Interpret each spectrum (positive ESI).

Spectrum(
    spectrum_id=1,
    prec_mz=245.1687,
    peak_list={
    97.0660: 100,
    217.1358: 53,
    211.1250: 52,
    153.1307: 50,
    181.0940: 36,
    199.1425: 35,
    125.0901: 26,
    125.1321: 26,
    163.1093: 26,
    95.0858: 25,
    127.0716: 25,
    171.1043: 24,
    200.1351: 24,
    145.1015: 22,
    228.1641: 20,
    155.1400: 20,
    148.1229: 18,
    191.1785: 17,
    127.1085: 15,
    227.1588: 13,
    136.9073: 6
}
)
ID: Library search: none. Formula: undetermined. Precursor loses H2O to 227.1588. Small ions: 125.1321 C9H17+. Elutes at 5.1 min.

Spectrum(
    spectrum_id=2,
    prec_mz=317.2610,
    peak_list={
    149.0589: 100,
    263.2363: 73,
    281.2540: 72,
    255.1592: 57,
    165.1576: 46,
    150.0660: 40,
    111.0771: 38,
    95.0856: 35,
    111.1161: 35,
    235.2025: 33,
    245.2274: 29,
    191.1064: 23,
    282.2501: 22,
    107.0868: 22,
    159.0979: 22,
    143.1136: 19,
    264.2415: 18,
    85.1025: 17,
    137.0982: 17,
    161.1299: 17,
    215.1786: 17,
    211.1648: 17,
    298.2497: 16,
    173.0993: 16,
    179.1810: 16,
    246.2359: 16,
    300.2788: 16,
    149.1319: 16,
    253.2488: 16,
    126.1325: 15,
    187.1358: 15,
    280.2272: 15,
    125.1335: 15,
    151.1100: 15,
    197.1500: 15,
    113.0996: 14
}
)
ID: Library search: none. Formula: undetermined. Precursor loses CH2O2 + H2O to 253.2488. Small ions: 125.1335 C9H17+, 111.1161 C8H15+, 107.0868 C8H11+, 85.1025 C6H13+. Elutes at 5.5 min.

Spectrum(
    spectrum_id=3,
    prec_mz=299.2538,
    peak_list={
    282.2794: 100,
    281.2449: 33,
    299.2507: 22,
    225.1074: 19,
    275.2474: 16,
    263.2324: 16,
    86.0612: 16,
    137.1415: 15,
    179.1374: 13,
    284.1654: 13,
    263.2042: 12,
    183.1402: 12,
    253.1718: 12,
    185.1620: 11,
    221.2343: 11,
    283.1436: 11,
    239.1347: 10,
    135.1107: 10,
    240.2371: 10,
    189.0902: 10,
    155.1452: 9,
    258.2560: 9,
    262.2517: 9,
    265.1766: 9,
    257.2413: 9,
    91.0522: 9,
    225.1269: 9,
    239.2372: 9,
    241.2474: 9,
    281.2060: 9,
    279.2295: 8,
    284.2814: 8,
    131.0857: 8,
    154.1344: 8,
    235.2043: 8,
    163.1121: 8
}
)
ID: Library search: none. Formula: undetermined. Precursor loses H2O to 281.2449. Small ions: 86.0612 C4H8NO+. Elutes at 5.6 min.

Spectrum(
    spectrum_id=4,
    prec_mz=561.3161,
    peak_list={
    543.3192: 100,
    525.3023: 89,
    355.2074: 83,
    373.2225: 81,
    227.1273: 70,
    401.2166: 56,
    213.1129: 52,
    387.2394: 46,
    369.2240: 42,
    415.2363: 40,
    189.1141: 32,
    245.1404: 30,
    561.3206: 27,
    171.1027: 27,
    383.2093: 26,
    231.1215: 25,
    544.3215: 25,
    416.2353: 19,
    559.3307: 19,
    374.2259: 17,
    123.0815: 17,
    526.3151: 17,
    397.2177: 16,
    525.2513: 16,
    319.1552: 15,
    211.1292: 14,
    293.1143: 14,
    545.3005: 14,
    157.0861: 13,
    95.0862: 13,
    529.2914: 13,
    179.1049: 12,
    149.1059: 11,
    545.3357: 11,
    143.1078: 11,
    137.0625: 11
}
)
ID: Tentative composition C28H49O11+. Elutes at 5.1 min.
Annotated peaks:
545.3005 = C27H45O11+
543.3192 = C28H47O10+
525.3023 = C28H45O9+
415.2363 = C21H35O8+
401.2166 = C20H33O8+
387.2394 = C20H35O7+
383.2093 = C20H31O7+
373.2225 = C19H33O7+
245.1404 = C12H21O5+
231.1215 = C11H19O5+
227.1273 = C12H19O4+
213.1129 = C11H17O4+
189.1141 = C9H17O4+
171.1027 = C9H15O3+
157.0861 = C8H13O3+
143.1078 = C8H15O2+
123.0815 = C8H11O+
95.0862 = C7H11+

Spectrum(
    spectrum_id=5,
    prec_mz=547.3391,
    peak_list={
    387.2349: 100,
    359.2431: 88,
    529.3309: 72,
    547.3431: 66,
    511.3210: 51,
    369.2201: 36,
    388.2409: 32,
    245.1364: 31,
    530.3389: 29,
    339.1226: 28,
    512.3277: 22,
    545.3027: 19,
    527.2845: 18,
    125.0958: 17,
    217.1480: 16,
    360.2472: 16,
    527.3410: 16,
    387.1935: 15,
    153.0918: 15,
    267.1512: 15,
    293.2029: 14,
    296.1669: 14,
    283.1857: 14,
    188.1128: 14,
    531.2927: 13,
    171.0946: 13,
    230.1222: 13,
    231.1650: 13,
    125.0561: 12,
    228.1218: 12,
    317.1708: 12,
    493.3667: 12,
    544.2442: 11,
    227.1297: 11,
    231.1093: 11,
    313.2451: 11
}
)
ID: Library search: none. Formula: undetermined. Precursor loses H2O to 529.3309, HF to 527.3410, 2 H2O to 511.3210. Elutes at 5.2 min.

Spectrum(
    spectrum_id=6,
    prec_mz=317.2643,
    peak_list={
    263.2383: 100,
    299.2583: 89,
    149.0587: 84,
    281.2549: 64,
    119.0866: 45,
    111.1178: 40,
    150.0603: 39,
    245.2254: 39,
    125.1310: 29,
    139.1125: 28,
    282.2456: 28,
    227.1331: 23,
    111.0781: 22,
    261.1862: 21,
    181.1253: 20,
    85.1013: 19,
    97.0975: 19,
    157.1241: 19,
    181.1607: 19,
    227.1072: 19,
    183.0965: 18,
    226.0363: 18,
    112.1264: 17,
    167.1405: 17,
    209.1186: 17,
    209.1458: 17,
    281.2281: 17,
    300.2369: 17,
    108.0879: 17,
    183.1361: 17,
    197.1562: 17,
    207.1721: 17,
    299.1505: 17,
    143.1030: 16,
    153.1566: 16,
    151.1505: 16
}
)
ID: Tentative composition C18H37O4+. Some main peaks are unassigned, so the spectrum may be mixed. Elutes at 5.5 min.

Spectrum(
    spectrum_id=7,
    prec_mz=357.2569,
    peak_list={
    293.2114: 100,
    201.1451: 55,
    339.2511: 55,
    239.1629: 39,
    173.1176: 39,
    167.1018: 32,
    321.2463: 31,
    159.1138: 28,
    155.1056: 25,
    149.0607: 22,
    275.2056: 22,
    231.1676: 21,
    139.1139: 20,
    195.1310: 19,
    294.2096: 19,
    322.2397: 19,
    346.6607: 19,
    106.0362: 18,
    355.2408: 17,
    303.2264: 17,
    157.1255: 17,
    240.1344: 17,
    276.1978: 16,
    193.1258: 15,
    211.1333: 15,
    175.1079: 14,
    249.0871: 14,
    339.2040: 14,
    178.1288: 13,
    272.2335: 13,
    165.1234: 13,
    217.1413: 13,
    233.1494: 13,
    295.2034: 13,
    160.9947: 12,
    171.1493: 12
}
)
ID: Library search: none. Formula: undetermined. Precursor loses H2O to 339.2511, 3 H2O to 303.2264. Elutes at 5.5 min.

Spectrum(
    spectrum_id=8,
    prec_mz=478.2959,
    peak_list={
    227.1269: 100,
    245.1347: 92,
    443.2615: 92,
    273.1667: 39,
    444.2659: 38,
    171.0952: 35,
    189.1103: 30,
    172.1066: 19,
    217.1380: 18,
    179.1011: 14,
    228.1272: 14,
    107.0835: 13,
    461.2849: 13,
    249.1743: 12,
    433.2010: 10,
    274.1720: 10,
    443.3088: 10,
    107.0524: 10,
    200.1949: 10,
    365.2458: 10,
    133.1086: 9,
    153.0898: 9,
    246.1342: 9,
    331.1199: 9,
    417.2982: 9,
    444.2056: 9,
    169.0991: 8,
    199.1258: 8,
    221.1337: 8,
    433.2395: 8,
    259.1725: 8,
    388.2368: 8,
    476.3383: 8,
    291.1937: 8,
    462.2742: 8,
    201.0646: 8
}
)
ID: Tentative composition C23H44NO9+. Another ion of the same compound would help confirm this. Estimated probability 0.69. Elutes at 5.3 min.
Annotated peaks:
462.2742 = C22H40NO9+
443.2615 = C23H39O8+
388.2368 = C19H34NO7+
259.1725 = C17H23O2+
246.1342 = C11H20NO5+
245.1347 = C19H17+
227.1269 = C12H19O4+
221.1337 = C17H17+
153.0898 = C9H13O2+

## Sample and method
Organism or sample type: Mus musculus
Acquired on: maXis
Preparation in this study: Mouse samples and SA113 culture extracts (EtOAc/CHCl3 or MeOH) analysed by LC-MS on a maXis qTOF instrument.
Group: G3
Data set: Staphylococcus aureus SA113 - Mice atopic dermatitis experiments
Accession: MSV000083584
